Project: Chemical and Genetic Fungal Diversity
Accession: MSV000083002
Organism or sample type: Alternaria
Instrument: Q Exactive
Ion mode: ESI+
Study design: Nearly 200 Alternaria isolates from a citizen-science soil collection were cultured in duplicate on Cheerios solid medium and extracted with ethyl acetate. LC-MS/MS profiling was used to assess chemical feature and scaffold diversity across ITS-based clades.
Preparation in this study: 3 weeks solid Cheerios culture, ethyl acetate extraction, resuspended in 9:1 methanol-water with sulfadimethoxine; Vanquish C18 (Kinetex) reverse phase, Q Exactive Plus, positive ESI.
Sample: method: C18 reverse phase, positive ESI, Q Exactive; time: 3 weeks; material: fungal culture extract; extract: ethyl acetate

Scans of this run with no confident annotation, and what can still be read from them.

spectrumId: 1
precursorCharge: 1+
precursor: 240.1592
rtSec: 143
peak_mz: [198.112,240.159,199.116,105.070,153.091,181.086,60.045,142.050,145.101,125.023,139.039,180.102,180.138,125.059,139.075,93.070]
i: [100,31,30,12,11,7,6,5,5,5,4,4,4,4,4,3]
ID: Tentative composition C13H22NO3+. A better scan would help confirm this.
Fragment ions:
m/z 60.045 C2H6NO+ (loss of C11H16O2)
m/z 105.070 C8H9+ (loss of C5H13NO3)
m/z 125.023 C6H5O3+ (loss of C7H17N)
m/z 139.039 C7H7O3+ (loss of C6H15N)
m/z 142.050 C6H8NO3+ (loss of C7H14)
m/z 145.101 C11H13+ (loss of C2H9NO3)
m/z 153.091 C9H13O2+ (loss of C4H9NO)
m/z 180.102 C10H14NO2+ (loss of C3H8O)
m/z 181.086 C10H13O3+ (loss of C3H9N)
m/z 198.112 C10H16NO3+ (loss of C3H6)
m/z 240.159 C13H22NO3+ precursor

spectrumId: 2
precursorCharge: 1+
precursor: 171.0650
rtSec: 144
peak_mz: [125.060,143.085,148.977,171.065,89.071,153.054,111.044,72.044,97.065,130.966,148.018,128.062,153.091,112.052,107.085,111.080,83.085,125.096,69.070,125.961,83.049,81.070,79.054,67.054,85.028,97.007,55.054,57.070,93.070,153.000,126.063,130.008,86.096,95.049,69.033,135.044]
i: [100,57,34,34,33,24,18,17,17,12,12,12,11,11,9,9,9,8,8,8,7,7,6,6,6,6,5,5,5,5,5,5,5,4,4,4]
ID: Ion C8H11O4+, likely [M+H]+ of C8H10O4; structure open.

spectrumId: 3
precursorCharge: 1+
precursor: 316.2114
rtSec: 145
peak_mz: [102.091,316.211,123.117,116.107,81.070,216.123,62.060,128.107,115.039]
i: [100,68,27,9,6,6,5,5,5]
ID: Tentatively COC(=O)CCC(=O)OCCN1C(C)(C)CC(O)CC1(C)C or a related isomer (C16H29NO5, [M+H]+). Likely class: Fatty Acyls.
Candidates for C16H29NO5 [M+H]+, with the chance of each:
COC(=O)CCC(=O)OCCN1C(C)(C)CC(O)CC1(C)C: 0.21
C=C(CC(=O)OC)OOCCN1C(C)(C)CC(O)CC1(C)C: 0.06
COC(=O)CCC(=O)OCCN1C(C)(C)CCC(O)C1(C)C: 0.05
COC(=O)CCC(=O)OC1CC(C)(C)N(CCO)C(C)(C)C1 (in silico): 0.03
other: 0.65
Fragment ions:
m/z 62.060 C2H8NO+
m/z 81.070 C6H9+
m/z 102.091 C5H12NO+
m/z 115.039 C5H7O3+
m/z 116.107 C6H14NO+
m/z 123.117 C9H15+ (loss of C7H15NO5)
m/z 128.107 C7H14NO+ (loss of C9H16O4)
m/z 216.123 C10H18NO4+ (loss of C6H12O)
m/z 316.211 C16H30NO5+ precursor

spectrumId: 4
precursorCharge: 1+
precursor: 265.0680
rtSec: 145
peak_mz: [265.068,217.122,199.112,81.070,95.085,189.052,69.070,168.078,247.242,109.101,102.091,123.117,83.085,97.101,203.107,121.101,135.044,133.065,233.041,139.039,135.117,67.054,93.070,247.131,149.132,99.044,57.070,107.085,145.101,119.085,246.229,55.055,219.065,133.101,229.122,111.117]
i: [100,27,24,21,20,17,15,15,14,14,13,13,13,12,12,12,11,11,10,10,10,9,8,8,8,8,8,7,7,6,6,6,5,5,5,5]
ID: Ion C11H14NaO6+, likely [M+Na]+ of C11H14O6; structure open. A better scan would help confirm this.
Fragment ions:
m/z 55.055 C4H7+
m/z 57.070 C4H9+
m/z 67.054 C5H7+ (loss of C6H7NaO6)
m/z 69.070 C5H9+ (loss of C6H5NaO6)
m/z 81.070 C6H9+ (loss of C5H5NaO6)
m/z 83.085 C6H11+ (loss of C5H3NaO6)
m/z 93.070 C7H9+ (loss of C4H5NaO6)
m/z 95.085 C7H11+ (loss of C4H3NaO6)
m/z 97.101 C7H13+ (loss of C4HNaO6)
m/z 99.044 C5H7O2+ (loss of C6H7NaO4)
m/z 107.085 C8H11+ (loss of C3H3NaO6)
m/z 109.101 C8H13+ (loss of C3HNaO6)
m/z 119.085 C9H11+ (loss of C2H3NaO6)
m/z 133.065 C9H9O+ (loss of C2H5NaO5)
m/z 135.044 C8H7O2+ (loss of C3H7NaO4)
m/z 139.039 C7H7O3+ (loss of C4H7NaO3)
m/z 168.078 C9H12O3+•
m/z 189.052 C9H10NaO3+ (loss of C2H4O3)
m/z 233.041 C10H10NaO5+ (loss of CH4O)
m/z 265.068 C11H14NaO6+ precursor

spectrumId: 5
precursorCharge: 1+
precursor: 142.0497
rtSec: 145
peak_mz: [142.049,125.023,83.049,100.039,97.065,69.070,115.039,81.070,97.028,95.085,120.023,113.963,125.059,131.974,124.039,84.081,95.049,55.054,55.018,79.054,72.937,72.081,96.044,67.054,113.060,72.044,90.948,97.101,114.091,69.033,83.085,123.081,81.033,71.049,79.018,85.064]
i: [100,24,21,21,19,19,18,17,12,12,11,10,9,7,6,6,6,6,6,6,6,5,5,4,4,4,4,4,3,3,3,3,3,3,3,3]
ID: The ion is C6H8NO3+. A better scan would help confirm this.

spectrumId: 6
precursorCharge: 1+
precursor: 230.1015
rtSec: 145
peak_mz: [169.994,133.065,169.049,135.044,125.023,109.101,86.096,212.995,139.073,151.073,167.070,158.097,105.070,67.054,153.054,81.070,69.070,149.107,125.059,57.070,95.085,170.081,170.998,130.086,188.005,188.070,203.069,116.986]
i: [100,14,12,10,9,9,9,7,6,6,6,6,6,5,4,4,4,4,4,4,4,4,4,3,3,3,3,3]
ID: The ion is C10H16NO5+. A better scan would help confirm this. Much of the strong signal is not assigned to this ion.

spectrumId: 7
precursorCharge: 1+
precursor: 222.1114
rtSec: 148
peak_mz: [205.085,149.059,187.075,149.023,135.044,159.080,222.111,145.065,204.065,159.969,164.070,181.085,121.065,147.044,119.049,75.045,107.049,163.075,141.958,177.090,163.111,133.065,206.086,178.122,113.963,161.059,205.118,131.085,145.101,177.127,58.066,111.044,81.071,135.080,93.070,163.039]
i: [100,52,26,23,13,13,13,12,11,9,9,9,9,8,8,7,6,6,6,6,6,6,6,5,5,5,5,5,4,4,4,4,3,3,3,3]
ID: Tentative composition C12H16NO3+.
Fragment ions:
m/z 107.049 C7H7O+ (loss of C5H9NO2)
m/z 119.049 C8H7O+ (loss of C4H9NO2)
m/z 121.065 C8H9O+ (loss of C4H7NO2)
m/z 131.085 C10H11+ (loss of C2H5NO3)
m/z 133.065 C9H9O+ (loss of C3H7NO2)
m/z 135.044 C8H7O2+ (loss of C4H9NO)
m/z 145.065 C10H9O+ (loss of C2H7NO2)
m/z 145.101 C11H13+ (loss of CH3NO3)
m/z 147.044 C9H7O2+ (loss of C3H9NO)
m/z 149.023 C8H5O3+ (loss of C4H11N)
m/z 149.059 C9H9O2+ (loss of C3H7NO)
m/z 159.080 C11H11O+ (loss of CH5NO2)
m/z 161.059 C10H9O2+ (loss of C2H7NO)
m/z 163.075 C10H11O2+ (loss of C2H5NO)
m/z 163.111 C11H15O+ (loss of CHNO2)
m/z 164.070 C9H10NO2+ (loss of C3H6O)
m/z 177.090 C11H13O2+ (loss of CH3NO)
m/z 178.122 C11H16NO+ (loss of CO2)
m/z 181.085 C10H13O3+ (loss of C2H3N)
m/z 187.075 C12H11O2+ (loss of H2O + NH3)
m/z 205.085 C12H13O3+ (loss of NH3)
m/z 222.111 C12H16NO3+ precursor

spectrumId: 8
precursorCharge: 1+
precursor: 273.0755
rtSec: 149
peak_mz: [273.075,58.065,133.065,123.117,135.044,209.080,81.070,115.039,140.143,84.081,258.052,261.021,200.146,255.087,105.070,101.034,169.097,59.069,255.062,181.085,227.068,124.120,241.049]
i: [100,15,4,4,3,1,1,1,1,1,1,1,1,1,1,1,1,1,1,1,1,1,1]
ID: Ion C15H13O5+, likely [M+H]+ of C15H12O5; structure open.

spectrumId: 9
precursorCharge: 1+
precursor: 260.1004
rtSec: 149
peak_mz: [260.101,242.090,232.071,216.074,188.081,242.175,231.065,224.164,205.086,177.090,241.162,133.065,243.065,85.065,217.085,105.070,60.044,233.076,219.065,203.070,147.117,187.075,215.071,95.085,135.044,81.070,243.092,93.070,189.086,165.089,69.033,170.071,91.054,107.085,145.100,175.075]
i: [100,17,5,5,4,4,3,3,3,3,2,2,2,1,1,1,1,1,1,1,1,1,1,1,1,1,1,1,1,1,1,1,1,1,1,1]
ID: Tentative composition C11H15N3NaO3+. This ion alone may not settle the call.
Fragment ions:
m/z 60.044 C2H6NO+
m/z 69.033 C4H5O+ (loss of C7H10N3NaO2)
m/z 81.070 C6H9+ (loss of C5H6N3NaO3)
m/z 85.065 C5H9O+ (loss of C6H6N3NaO2)
m/z 93.070 C7H9+ (loss of C4H6N3NaO3)
m/z 95.085 C7H11+ (loss of C4H4N3NaO3)
m/z 105.070 C8H9+ (loss of C3H6N3NaO3)
m/z 133.065 C9H9O+ (loss of C2H6N3NaO2)
m/z 135.044 C8H7O2+ (loss of C3H8N3NaO)
m/z 165.089 C8H14NaO2+ (loss of C3HN3O)
m/z 188.081 C10H10N3O+ (loss of CH5NaO2)
m/z 216.074 C9H11N3NaO2+ (loss of C2H4O)
m/z 242.090 C11H13N3NaO2+ (loss of H2O)
m/z 260.101 C11H15N3NaO3+ precursor

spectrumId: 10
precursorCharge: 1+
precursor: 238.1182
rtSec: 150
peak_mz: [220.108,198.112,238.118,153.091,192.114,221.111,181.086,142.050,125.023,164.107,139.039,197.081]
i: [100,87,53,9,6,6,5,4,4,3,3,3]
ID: Tentative composition C11H16N3O3+. A better scan would help confirm this.
Fragment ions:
m/z 153.091 C9H13O2+ (loss of C2H3N3O)
m/z 181.086 C10H13O3+ (loss of CH3N3)
m/z 192.114 C10H14N3O+ (loss of CH2O2)
m/z 198.112 C10H16NO3+ (loss of CN2)
m/z 220.108 C11H14N3O2+ (loss of H2O)
m/z 238.118 C11H16N3O3+ precursor

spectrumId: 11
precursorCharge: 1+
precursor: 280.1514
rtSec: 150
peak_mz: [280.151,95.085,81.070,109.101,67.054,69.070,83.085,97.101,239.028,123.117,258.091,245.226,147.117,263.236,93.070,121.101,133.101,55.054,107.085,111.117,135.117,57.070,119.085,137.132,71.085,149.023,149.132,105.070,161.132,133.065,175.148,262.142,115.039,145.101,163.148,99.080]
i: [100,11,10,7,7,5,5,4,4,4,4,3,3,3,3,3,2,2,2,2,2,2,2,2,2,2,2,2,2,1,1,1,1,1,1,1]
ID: Tentative composition C13H23NNaO4+. This ion alone may not settle the call.
Fragment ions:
m/z 55.054 C4H7+
m/z 57.070 C4H9+
m/z 67.054 C5H7+
m/z 69.070 C5H9+
m/z 71.085 C5H11+
m/z 81.070 C6H9+ (loss of C7H14NNaO4)
m/z 83.085 C6H11+ (loss of C7H12NNaO4)
m/z 93.070 C7H9+ (loss of C6H14NNaO4)
m/z 95.085 C7H11+ (loss of C6H12NNaO4)
m/z 97.101 C7H13+ (loss of C6H10NNaO4)
m/z 99.080 C6H11O+ (loss of C7H12NNaO3)
m/z 105.070 C8H9+ (loss of C5H14NNaO4)
m/z 107.085 C8H11+ (loss of C5H12NNaO4)
m/z 109.101 C8H13+ (loss of C5H10NNaO4)
m/z 111.117 C8H15+ (loss of C5H8NNaO4)
m/z 115.039 C5H7O3+ (loss of C8H16NNaO)
m/z 119.085 C9H11+ (loss of C4H12NNaO4)
m/z 123.117 C9H15+ (loss of C4H8NNaO4)
m/z 133.065 C9H9O+ (loss of C4H14NNaO3)
m/z 135.117 C10H15+ (loss of C3H8NNaO4)
m/z 137.132 C10H17+ (loss of C3H6NNaO4)
m/z 145.101 C11H13+ (loss of C2H10NNaO4)
m/z 149.132 C11H17+ (loss of C2H6NNaO4)
m/z 161.132 C12H17+ (loss of CH6NNaO4)
m/z 163.148 C12H19+ (loss of CH4NNaO4)
m/z 280.151 C13H23NNaO4+ precursor

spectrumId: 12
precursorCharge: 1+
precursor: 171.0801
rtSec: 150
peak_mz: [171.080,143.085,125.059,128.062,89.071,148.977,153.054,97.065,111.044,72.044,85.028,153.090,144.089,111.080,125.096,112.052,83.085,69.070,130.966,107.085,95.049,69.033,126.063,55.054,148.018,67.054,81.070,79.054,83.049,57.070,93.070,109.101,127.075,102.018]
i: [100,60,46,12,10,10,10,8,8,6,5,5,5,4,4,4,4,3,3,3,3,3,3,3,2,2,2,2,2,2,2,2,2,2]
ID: Ion C12H11O+, likely [M+H]+ of C12H10O; structure open.

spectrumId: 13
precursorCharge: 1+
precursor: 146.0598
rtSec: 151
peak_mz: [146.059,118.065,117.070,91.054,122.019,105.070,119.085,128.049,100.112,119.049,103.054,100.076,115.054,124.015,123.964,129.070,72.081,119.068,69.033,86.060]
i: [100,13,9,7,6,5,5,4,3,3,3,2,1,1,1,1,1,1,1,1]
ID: The ion is C9H8NO+.

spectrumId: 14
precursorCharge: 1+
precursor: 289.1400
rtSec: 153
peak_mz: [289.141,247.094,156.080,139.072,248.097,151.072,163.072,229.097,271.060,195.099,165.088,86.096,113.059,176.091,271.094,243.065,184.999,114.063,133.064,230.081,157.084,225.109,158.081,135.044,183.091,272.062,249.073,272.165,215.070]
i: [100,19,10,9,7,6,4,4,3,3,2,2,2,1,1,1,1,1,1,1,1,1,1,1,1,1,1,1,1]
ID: Precursor loses C3H6 to 247.094. Low-mass fragments fit 113.059 C6H9O2+, 86.096 C5H12N+.

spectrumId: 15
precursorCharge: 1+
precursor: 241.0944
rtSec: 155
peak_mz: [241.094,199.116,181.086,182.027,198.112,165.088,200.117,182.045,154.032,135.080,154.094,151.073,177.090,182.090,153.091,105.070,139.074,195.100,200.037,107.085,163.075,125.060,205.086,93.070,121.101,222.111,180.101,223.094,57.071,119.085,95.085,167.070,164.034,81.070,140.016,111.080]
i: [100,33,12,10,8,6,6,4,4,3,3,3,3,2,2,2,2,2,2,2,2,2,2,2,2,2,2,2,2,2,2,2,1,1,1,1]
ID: The ion is C12H14N2NaO2+. This ion alone may not settle the call.

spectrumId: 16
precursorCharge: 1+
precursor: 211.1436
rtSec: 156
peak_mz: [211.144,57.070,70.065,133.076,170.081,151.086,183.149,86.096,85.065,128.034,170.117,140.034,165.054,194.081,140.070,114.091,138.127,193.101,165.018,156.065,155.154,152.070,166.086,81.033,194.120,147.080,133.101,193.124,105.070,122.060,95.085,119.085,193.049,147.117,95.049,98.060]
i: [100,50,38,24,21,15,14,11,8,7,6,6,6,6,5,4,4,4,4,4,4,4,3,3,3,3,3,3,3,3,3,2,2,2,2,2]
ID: Tentatively Cyclo(proline-leucine), CC(C)CC1NC(=O)C2CCCN2C1=O or a related isomer (C11H18N2O2, [M+H]+).
Candidates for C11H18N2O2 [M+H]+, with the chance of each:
Cyclo(proline-leucine), CC(C)CC1NC(=O)C2CCCN2C1=O: 0.38
other: 0.62
Fragment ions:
m/z 57.070 C4H9+ (loss of C7H10N2O2)
m/z 70.065 C4H8N+ (loss of C7H11NO2)
m/z 81.033 C5H5O+ (loss of C6H14N2O)
m/z 85.065 C5H9O+ (loss of C6H10N2O)
m/z 86.096 C5H12N+ (loss of C6H7NO2)
m/z 95.049 C6H7O+ (loss of C5H12N2O)
m/z 95.085 C7H11+ (loss of C4H8N2O2)
m/z 98.060 C5H8NO+ (loss of C6H11NO)
m/z 105.070 C8H9+ (loss of C3H10N2O2)
m/z 114.091 C6H12NO+ (loss of C5H7NO)
m/z 119.085 C9H11+ (loss of C2H8N2O2)
m/z 122.060 C7H8NO+ (loss of C4H11NO)
m/z 133.076 C8H9N2+ (loss of C3H10O2)
m/z 138.127 C9H16N+ (loss of C2H3NO2)
m/z 140.070 C7H10NO2+ (loss of C4H9N)
m/z 147.080 C10H11O+ (loss of CH8N2O)
m/z 151.086 C8H11N2O+ (loss of C3H8O)
m/z 152.070 C8H10NO2+ (loss of C3H9N)
m/z 155.154 C9H19N2+ (loss of C2O2)
m/z 166.086 C9H12NO2+ (loss of C2H7N)
m/z 170.117 C9H16NO2+ (loss of C2H3N)
m/z 183.149 C10H19N2O+ (loss of CO)
m/z 211.144 C11H19N2O2+ precursor
